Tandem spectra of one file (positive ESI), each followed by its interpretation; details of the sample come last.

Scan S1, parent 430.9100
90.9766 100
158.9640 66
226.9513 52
Likely inorganic or metal-containing ion. Confidence 0.80. Retention 11.8 min.

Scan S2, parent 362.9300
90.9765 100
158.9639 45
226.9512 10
Probably not a sample metabolite as such: salt cluster ion, C2H9O10SNa6+. Confidence 0.97. Retention 11.8 min.

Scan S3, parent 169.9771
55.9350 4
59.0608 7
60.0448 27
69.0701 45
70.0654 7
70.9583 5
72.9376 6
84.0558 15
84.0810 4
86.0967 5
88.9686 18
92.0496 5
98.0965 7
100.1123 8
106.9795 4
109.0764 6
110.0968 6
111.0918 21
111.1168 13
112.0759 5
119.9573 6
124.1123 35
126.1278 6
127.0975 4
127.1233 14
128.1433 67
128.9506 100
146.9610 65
Probably not a sample metabolite as such: iron adduct ion, FeC4H6N2O2+. A better scan would help confirm this. Confidence 0.87. Retention 11.8 min.

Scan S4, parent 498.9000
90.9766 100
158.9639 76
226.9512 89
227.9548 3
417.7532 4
Probably not a sample metabolite as such: salt cluster ion, C7H3O10F6Na6+. Confidence 0.96. Retention 11.8 min.

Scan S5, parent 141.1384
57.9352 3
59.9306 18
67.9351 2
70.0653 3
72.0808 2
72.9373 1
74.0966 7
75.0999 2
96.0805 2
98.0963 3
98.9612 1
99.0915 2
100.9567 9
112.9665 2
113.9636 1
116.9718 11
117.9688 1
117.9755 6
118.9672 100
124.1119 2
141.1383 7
Ion formula probably C8H17N2+. Much of the strong signal is not assigned to this ion. Retention 11.8 min.

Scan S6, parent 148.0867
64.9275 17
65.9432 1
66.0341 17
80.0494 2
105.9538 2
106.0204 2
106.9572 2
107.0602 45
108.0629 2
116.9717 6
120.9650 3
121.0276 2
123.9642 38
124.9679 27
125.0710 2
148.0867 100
Ion formula probably C8H10N3+. Possibly formed in the source. Retention 11.8 min.

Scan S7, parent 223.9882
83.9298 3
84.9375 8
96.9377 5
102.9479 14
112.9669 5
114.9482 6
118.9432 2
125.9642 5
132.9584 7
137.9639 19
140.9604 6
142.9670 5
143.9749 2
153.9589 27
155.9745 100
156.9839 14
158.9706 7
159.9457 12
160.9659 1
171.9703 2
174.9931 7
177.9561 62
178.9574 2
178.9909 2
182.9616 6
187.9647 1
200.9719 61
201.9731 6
Likely inorganic or metal-containing ion. Confidence 0.80. Retention 11.8 min.

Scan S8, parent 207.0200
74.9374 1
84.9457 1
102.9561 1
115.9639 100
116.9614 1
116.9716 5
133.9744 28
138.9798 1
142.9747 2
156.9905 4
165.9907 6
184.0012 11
Likely inorganic or metal-containing ion. A better scan would help confirm this. Confidence 0.78. Retention 11.8 min.

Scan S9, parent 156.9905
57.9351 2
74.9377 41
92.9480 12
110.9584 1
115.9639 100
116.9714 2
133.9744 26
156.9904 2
Likely inorganic or metal-containing ion. Confidence 0.80. Retention 11.8 min.

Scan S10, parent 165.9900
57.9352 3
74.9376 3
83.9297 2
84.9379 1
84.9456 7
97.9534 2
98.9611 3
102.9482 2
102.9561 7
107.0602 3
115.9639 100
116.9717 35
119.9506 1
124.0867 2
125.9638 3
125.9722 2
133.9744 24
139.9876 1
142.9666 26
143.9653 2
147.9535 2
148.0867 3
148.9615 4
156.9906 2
Likely inorganic or metal-containing ion. Confidence 0.80. Retention 11.8 min.

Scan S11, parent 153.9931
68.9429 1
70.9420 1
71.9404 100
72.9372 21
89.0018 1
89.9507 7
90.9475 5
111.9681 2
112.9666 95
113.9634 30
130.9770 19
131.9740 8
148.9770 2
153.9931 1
Likely inorganic or metal-containing ion. Confidence 0.80. Retention 11.8 min.

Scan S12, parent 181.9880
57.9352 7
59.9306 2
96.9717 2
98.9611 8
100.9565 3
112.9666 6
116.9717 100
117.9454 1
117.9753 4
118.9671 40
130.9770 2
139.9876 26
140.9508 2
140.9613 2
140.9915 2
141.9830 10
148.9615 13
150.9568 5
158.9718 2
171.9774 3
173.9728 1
Likely inorganic or metal-containing ion. Confidence 0.80. Retention 11.8 min.

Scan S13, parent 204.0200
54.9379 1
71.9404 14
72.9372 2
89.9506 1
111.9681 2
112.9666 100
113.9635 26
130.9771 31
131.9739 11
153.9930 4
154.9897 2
Likely inorganic or metal-containing ion. Confidence 0.80. Retention 11.8 min.

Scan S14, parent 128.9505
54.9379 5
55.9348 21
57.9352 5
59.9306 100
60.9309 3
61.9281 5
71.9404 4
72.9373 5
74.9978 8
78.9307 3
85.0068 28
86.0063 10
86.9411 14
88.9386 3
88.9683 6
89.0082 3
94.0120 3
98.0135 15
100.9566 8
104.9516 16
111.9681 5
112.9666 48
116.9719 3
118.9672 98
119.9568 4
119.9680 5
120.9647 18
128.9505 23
Likely inorganic or metal-containing ion. Confidence 0.80. Retention 11.8 min.

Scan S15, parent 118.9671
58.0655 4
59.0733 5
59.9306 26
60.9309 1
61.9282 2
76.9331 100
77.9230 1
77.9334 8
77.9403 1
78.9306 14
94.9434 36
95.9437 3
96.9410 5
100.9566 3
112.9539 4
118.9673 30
Likely inorganic or metal-containing ion. Confidence 0.80. Retention 11.8 min.

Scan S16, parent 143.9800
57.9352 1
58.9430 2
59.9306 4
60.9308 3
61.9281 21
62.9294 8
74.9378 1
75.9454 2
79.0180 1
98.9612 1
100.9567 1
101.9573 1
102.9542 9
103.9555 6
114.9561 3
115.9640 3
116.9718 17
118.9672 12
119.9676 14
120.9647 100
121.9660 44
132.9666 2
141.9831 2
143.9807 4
Likely inorganic or metal-containing ion. Confidence 0.80. Retention 11.8 min.

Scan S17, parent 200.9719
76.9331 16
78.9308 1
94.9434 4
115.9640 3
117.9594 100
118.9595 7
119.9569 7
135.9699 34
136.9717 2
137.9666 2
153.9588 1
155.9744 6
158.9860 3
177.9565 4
Likely inorganic or metal-containing ion. Confidence 0.80. Retention 11.8 min.

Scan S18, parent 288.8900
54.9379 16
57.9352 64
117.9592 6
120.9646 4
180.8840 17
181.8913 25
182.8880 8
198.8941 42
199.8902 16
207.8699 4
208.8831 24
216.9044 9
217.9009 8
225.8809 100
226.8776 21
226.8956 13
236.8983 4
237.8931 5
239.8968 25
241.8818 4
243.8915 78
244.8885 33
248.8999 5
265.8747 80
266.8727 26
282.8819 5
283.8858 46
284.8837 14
Likely inorganic or metal-containing ion. Confidence 0.80. Retention 11.8 min.

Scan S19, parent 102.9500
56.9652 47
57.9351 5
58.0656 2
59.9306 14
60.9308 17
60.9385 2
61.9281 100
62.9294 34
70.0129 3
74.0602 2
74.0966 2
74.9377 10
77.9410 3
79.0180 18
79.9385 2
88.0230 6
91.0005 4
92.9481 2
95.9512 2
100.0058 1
Likely inorganic or metal-containing ion. Confidence 0.80. Retention 11.9 min.

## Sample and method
Sample origin: Mus musculus
Instrument: Q Exactive
Study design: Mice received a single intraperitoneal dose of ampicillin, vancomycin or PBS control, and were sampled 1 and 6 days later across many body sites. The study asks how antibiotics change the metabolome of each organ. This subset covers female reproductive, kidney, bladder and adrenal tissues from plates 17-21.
Extract: methanol-water (1:1)
Method: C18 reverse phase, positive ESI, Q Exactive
Material: vagina
Sex: female
Project: ABX 3D Mouse Plates 17-21
